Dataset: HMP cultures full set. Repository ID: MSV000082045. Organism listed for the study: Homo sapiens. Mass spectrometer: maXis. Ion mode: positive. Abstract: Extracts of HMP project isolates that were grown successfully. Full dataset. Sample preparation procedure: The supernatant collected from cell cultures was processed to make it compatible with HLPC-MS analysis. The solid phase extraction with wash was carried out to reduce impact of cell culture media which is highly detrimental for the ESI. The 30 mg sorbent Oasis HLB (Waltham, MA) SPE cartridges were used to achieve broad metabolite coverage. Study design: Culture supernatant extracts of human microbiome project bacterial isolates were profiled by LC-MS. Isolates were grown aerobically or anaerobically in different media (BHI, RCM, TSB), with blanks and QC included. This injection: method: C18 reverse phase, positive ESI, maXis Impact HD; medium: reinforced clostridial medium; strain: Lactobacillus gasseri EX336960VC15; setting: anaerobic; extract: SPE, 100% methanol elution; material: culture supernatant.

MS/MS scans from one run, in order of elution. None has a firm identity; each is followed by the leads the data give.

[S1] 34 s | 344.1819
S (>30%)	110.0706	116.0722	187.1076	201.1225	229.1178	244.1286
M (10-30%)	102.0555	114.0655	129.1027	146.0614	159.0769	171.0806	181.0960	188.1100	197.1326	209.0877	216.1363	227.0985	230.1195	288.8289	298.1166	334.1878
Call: Tentative composition C15H26N3O6+.
Chance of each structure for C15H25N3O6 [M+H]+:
- 7% Glu-Val-Pro, CC(C)C(NC(=O)C(N)CCC(=O)O)C(=O)N1CCCC1C(=O)O
- 4% CC(C)(C)OC(=O)NC(CCC(N)=O)C(=O)N1CCCC1C(=O)O
- 4% Val-Glu-Pro, CC(C)C(N)C(=O)NC(CCC(=O)O)C(=O)N1CCCC1C(=O)O
- 85% none of these
Peak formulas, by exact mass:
- 102.0555: C4H8NO2+
- 110.0706: C5H8N3+
- 114.0655: C4H8N3O+
- 129.1027: C6H13N2O+
- 159.0769: C6H11N2O3+
- 171.0806: C12H11O+
- 181.0960: C9H13N2O2+
- 187.1076: C8H15N2O3+
- 201.1225: C9H17N2O3+
- 216.1363: C14H18NO+
- 229.1178: C10H17N2O4+
- 244.1286: C10H18N3O4+
- 298.1166: C13H18N2O6+•

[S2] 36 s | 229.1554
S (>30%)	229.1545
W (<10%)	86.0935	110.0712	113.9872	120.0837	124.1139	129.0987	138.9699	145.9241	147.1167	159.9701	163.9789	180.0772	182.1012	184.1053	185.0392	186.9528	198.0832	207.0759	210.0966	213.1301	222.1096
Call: Ion formula C11H21N2O3+; adduct and structure open. This scan alone may not settle the call.

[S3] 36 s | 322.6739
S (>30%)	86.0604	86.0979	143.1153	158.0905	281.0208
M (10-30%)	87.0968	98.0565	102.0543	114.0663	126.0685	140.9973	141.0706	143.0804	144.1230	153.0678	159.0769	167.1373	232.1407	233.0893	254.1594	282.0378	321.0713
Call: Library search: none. No formula scored well. By mass alone: 102.0543 C4H8NO2+, 86.0604 C4H8NO+.

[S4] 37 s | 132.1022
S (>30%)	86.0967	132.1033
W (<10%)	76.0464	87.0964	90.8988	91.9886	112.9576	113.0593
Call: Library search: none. Candidate ion formulas, none certain: C6H14NO2+ 0.49. Precursor loses CH2O2 to 86.0967. By mass alone: 86.0967 C5H12N+. Commonly read as 86.0967 (leucine or isoleucine immonium), though other structures fit.

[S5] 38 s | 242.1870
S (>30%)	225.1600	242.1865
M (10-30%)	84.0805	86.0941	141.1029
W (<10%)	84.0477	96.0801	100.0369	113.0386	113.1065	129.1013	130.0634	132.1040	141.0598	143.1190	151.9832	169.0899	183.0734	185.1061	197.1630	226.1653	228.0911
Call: C12H24N3O2+; most likely C12H23N3O2 as [M+H]+. No structure assigned.
Chance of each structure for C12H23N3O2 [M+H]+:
- 40% 3-(4-aminobutyl)-6-(2-methylpropyl)piperazine-2,5-dione, CC(C)CC1NC(=O)C(CCCCN)NC1=O
- 10% 3-(4-aminobutyl)-6-[(2S)-butan-2-yl]piperazine-2,5-dione, CCC(C)C1NC(=O)C(CCCCN)NC1=O (in silico)
- 50% none of these
Peak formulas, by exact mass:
- 84.0805: C5H10N+
- 113.1065: C6H13N2+
- 129.1013: C6H13N2O+
- 141.1029: C7H13N2O+
- 225.1600: C12H21N2O2+ loss of NH3
- 242.1865: C12H24N3O2+ (precursor)

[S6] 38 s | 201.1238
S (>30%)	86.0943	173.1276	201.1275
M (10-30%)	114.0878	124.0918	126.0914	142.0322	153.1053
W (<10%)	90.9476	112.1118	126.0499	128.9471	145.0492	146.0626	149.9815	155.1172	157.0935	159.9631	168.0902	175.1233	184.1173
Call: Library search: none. No formula scored well. Precursor loses CO to 173.1276, C2H5NO2 to 126.0914. By mass alone: 112.1118 C7H14N+.

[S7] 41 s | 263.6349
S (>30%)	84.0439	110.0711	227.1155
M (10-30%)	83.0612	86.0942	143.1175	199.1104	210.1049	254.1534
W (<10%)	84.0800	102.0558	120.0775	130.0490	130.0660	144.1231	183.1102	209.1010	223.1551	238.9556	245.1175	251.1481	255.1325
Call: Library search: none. No formula scored well.

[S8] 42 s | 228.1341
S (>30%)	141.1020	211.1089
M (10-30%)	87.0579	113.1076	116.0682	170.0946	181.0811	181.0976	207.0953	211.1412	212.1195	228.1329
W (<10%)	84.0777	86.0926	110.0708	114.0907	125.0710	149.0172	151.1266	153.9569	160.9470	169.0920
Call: Tentative composition C10H18N3O3+.
Chance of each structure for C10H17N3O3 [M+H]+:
- 29% CC(C)CC1NC(=O)C(CC(N)=O)NC1=O
- 21% Cordycedipeptide A, CCC(C)C1NC(=O)C(CC(N)=O)NC1=O
- 50% none of these
Peak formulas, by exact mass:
- 110.0708: C5H8N3+
- 113.1076: C6H13N2+
- 114.0907: C6H12NO+
- 125.0710: C6H9N2O+
- 141.1020: C7H13N2O+ loss of C3H5NO2
- 181.0976: C9H13N2O2+ loss of CH5NO
- 211.1089: C10H15N2O3+ loss of NH3
- 228.1329: C10H18N3O3+ (precursor)
